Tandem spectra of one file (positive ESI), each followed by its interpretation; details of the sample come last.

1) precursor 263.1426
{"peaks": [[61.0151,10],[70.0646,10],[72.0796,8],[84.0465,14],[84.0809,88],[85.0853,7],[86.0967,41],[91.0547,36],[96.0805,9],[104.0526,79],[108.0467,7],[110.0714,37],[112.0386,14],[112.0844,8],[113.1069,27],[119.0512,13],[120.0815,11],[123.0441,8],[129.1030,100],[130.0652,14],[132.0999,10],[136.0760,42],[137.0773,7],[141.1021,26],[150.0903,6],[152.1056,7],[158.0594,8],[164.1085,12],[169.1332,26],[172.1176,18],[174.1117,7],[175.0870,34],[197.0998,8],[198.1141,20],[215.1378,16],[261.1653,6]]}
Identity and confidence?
[M+H]+ of C11H22N2O3S; a weak lead is Leu-met, CSCCC(NC(=O)C(N)CC(C)C)C(=O)O or something close to it. Likely class: Carboxylic acids and derivatives. RT 2.9 min.
Fragment ions: 70.0646 = C4H8N+ | 84.0809 = C5H10N+ | 86.0967 = C5H12N+ | 91.0547 = C7H7+ | 96.0805 = C6H10N+ | 104.0526 = C4H10NS+ | 112.0386 = C5H6NO2+ | 113.1069 = C6H13N2+ | 120.0815 = C8H10N+ | 123.0441 = C7H7O2+ | 129.1030 = C6H13N2O+ | 130.0652 = C9H8N+ | 136.0760 = C8H10NO+ | 141.1021 = C7H13N2O+ | 169.1332 = C9H17N2O+ (loss of C2H6O2S) | 174.1117 = C8H16NO3+ (loss of C3H7NS)

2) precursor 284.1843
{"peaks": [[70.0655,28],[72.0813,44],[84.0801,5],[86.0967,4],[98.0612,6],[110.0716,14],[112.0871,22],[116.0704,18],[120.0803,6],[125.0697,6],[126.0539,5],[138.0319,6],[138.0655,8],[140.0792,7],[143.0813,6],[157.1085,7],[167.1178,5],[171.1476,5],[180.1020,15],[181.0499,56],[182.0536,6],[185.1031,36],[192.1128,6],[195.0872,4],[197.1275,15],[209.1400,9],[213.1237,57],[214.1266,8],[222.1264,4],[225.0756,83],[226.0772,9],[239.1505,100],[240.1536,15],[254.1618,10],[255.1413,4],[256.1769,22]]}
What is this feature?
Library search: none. No confident formula. Low-mass fragments fit 157.1085 C6H13N4O+, 120.0803 C8H10N+, 116.0704 C5H10NO2+, 112.0871 C5H10N3+, 72.0813 C4H10N+, 70.0655 C4H8N+. Commonly read as 70.0655 (proline immonium), though other structures fit. RT 3.0 min.

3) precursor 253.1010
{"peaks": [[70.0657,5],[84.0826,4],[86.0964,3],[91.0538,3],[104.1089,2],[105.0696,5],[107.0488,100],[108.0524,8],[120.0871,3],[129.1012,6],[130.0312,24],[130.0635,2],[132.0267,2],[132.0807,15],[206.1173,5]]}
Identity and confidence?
Best ion formula, uncertain: C12H17N2O2S+. A better scan would help confirm this. RT 3.1 min.
Fragment ions: 70.0657 = C4H8N+ | 105.0696 = C8H9+ | 107.0488 = C7H7O+ | 130.0312 = C5H8NOS+ | 132.0807 = C9H10N+ | 206.1173 = C12H16NO2+ (loss of HNS)

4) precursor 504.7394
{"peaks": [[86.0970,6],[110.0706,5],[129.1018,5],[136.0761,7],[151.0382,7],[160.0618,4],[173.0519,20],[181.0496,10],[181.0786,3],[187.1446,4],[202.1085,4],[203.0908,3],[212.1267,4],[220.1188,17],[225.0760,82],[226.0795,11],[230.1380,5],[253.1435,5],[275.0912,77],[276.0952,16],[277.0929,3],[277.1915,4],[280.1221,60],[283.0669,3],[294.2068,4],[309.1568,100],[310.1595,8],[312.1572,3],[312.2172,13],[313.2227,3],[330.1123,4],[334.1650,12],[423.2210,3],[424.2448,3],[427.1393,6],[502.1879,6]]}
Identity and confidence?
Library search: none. No confident formula. Low-mass fragments fit 136.0761 C8H10NO+, 86.0970 C5H12N+. RT 3.1 min.

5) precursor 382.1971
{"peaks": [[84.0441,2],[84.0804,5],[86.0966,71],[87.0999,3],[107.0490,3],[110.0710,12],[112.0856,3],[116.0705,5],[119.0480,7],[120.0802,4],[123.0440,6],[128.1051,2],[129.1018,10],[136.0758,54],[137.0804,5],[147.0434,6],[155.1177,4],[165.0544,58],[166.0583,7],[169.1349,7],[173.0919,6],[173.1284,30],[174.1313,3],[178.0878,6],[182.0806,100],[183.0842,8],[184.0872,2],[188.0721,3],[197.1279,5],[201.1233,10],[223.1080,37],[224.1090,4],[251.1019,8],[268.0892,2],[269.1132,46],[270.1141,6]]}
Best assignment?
Ion C18H28N3O6+, likely [M+H]+ of C18H27N3O6; structure open. Likely class: Polypeptides. RT 3.2 min.
Possible structures for C18H27N3O6 [M+H]+ (probability): Leu-Ser-Tyr, CC(C)CC(N)C(=O)NC(CO)C(=O)NC(Cc1ccc(O)cc1)C(=O)O: 14% | Ile-Ser-Tyr, CCC(C)C(N)C(=O)NC(CO)C(=O)NC(Cc1ccc(O)cc1)C(=O)O: 8% | something else: 78%
Fragment ions: 84.0804 = C5H10N+ | 86.0966 = C5H12N+ | 110.0710 = C5H8N3+ | 116.0705 = C5H10NO2+ | 120.0802 = C8H10N+ | 123.0440 = C7H7O2+ | 129.1018 = C6H13N2O+ | 136.0758 = C8H10NO+ | 147.0434 = C9H7O2+ | 165.0544 = C9H9O3+ | 173.0919 = C7H13N2O3+ | 173.1284 = C8H17N2O2+ | 182.0806 = C9H12NO3+ | 197.1279 = C10H17N2O2+ | 201.1233 = C9H17N2O3+ | 223.1080 = C11H15N2O3+ | 251.1019 = C12H15N2O4+ | 269.1132 = C12H17N2O5+

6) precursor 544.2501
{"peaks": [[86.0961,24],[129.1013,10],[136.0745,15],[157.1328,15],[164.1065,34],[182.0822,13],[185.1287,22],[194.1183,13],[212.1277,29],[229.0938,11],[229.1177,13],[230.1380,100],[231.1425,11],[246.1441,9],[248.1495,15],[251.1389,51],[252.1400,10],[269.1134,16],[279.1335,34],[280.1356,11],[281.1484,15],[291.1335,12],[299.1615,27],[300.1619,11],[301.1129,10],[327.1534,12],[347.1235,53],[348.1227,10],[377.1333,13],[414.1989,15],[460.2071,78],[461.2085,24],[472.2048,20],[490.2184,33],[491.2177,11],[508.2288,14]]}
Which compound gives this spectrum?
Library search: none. No confident formula. Losses from the precursor: 2 H2O to 508.2288, 3 H2O to 490.2184. Low-mass fragments fit 86.0961 C5H12N+. Commonly read as 86.0961 (leucine or isoleucine immonium), though other structures fit. RT 3.3 min.

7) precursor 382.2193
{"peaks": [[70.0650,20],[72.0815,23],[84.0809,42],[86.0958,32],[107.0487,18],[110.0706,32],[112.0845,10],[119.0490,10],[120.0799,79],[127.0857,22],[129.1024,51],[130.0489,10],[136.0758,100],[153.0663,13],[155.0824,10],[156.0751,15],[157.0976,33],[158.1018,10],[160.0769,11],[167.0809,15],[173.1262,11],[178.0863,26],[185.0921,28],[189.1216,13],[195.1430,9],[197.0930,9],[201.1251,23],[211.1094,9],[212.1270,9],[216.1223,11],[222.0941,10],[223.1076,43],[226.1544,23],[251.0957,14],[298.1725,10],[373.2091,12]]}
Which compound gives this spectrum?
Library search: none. No confident formula. Low-mass fragments fit 157.0976 C7H13N2O2+, 153.0663 C7H9N2O2+, 136.0758 C8H10NO+, 129.1024 C6H13N2O+, 86.0958 C5H12N+, 84.0809 C5H10N+, 70.0650 C4H8N+. Commonly read as 136.0758 (tyrosine immonium), 86.0958 (leucine or isoleucine immonium), 84.0809 (lysine or pipecolate immonium), though other structures fit. RT 3.4 min.

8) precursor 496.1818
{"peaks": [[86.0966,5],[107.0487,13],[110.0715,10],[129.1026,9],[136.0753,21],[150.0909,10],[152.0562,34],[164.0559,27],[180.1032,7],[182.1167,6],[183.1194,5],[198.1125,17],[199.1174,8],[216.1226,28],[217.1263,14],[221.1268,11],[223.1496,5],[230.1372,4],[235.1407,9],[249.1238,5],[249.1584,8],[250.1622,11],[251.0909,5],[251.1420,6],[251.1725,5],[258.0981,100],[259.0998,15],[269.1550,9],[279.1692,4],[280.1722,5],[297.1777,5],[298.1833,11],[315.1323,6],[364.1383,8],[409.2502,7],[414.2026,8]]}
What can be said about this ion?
Best ion formula, uncertain: C23H30NO11+. RT 3.5 min.
Fragment ions: 86.0966 = C5H12N+ | 107.0487 = C7H7O+ | 136.0753 = C8H10NO+ | 150.0909 = C9H12NO+ | 152.0562 = C4H10NO5+ | 164.0559 = C5H10NO5+ | 182.1167 = C10H16NO2+ | 198.1125 = C10H16NO3+ | 216.1226 = C10H18NO4+ | 251.0909 = C13H15O5+ | 258.0981 = C11H16NO6+ | 364.1383 = C18H22NO7+

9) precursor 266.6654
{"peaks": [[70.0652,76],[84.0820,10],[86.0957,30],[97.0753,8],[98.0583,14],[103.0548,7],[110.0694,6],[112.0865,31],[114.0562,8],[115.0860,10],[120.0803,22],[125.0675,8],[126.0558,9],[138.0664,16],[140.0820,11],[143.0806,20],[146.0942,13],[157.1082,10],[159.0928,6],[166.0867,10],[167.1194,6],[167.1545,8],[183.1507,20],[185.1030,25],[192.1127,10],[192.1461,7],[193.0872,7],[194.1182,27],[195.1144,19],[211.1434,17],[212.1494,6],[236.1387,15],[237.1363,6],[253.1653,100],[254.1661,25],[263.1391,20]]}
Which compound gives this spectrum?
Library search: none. No confident formula. RT 3.6 min.

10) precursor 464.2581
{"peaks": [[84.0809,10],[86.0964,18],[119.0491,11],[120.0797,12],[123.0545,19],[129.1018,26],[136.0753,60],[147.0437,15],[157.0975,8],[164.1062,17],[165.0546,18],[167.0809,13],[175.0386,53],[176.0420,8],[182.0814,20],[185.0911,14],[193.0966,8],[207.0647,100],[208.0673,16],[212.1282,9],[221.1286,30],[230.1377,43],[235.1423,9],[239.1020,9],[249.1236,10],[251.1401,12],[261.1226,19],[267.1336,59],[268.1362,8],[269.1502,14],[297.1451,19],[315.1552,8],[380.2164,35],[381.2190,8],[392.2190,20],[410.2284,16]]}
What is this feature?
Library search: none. No confident formula. Low-mass fragments fit 157.0975 C7H13N2O2+, 136.0753 C8H10NO+, 86.0964 C5H12N+, 84.0809 C5H10N+. Commonly read as 136.0753 (tyrosine immonium), 86.0964 (leucine or isoleucine immonium), though other structures fit. RT 3.7 min.

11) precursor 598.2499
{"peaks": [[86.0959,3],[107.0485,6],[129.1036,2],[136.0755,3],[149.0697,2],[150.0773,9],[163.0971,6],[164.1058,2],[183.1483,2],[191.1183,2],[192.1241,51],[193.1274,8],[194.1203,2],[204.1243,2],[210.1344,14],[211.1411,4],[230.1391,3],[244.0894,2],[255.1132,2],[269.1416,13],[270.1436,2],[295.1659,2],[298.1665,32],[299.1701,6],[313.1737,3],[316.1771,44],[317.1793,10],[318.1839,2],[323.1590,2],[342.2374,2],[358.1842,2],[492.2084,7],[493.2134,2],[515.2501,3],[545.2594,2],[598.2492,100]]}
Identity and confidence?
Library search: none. No confident formula. Low-mass fragments fit 150.0773 C6H8N5+, 136.0755 C8H10NO+, 86.0959 C5H12N+. RT 3.7 min.

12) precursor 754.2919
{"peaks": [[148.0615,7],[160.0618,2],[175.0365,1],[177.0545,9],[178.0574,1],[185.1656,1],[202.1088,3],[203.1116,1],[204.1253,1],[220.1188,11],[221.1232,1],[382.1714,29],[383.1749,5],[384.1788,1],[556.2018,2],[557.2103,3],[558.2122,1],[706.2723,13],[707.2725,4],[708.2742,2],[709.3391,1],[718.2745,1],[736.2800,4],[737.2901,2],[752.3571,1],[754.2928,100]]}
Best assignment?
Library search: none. Tentative formulas, best first: C38H38F2N9O6+, score 0.17; C36H43F2N7O7P+, score 0.17. Losses from the precursor: H2O to 736.2800. Low-mass fragments fit 160.0618 C7H6N5+, 148.0615 C6H6N5+. RT 3.8 min.

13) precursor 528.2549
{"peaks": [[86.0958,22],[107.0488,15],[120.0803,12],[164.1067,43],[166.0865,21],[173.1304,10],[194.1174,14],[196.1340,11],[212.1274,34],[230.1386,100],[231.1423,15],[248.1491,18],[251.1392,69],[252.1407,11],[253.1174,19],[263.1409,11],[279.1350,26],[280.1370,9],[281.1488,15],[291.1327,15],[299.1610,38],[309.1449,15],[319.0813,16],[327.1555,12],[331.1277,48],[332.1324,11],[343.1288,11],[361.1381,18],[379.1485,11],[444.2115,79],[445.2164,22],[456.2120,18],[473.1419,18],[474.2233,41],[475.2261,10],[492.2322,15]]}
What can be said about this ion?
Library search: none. No confident formula. Losses from the precursor: 2 H2O to 492.2322, 3 H2O to 474.2233. Low-mass fragments fit 166.0865 C9H12NO2+, 164.1067 C10H14NO+, 120.0803 C8H10N+, 107.0488 C7H7O+, 86.0958 C5H12N+. Commonly read as 86.0958 (leucine or isoleucine immonium), though other structures fit. RT 3.8 min.

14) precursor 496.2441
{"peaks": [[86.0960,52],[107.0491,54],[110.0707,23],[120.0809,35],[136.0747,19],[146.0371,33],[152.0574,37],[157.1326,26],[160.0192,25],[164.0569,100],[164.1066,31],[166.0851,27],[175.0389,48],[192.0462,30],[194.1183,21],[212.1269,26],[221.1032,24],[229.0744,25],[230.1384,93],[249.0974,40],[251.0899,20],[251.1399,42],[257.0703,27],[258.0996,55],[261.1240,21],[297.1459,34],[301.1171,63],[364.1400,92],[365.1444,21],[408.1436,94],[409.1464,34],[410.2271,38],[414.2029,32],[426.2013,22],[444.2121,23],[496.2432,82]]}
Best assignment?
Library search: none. No confident formula. Low-mass fragments fit 164.0569 C6H6N5O+, 120.0809 C8H10N+, 110.0707 C5H8N3+, 107.0491 C7H7O+, 86.0960 C5H12N+. Commonly read as 120.0809 (phenylalanine immonium), 110.0707 (histidine immonium), 86.0960 (leucine or isoleucine immonium), though other structures fit. RT 3.8 min.

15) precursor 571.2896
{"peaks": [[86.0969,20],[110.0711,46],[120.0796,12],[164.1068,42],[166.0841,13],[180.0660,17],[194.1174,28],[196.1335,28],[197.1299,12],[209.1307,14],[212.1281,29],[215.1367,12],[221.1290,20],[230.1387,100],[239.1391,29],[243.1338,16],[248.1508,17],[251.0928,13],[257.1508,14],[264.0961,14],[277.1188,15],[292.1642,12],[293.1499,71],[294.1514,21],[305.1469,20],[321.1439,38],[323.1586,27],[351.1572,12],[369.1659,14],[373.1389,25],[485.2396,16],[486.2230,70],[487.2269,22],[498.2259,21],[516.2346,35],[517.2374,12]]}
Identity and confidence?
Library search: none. No confident formula. Low-mass fragments fit 164.1068 C10H14NO+, 110.0711 C5H8N3+, 86.0969 C5H12N+. Commonly read as 110.0711 (histidine immonium), 86.0969 (leucine or isoleucine immonium), though other structures fit. RT 3.8 min.

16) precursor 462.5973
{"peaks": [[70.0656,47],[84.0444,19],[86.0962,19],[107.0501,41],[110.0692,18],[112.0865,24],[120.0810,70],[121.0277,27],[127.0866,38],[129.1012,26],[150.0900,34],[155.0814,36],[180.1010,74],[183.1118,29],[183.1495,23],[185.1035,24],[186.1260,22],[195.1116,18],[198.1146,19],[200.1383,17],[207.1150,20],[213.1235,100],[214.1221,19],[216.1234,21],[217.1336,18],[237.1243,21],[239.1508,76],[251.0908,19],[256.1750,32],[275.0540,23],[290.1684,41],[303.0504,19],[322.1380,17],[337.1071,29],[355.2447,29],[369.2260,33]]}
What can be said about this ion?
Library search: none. No confident formula. Low-mass fragments fit 155.0814 C7H11N2O2+, 127.0866 C6H11N2O+, 120.0810 C8H10N+, 112.0865 C5H10N3+, 86.0962 C5H12N+, 84.0444 C4H6NO+, 70.0656 C4H8N+. Commonly read as 120.0810 (phenylalanine immonium), 86.0962 (leucine or isoleucine immonium), 84.0444 (glutamate or glutamine fragment), though other structures fit. RT 3.9 min.

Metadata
Source given for the study: food metagenome
MS platform: maXis
Extract: ethanol
Material: food and beverage
Method: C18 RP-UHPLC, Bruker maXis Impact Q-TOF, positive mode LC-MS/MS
Data set: Global Foodomics dataset 3500
Keywords: food
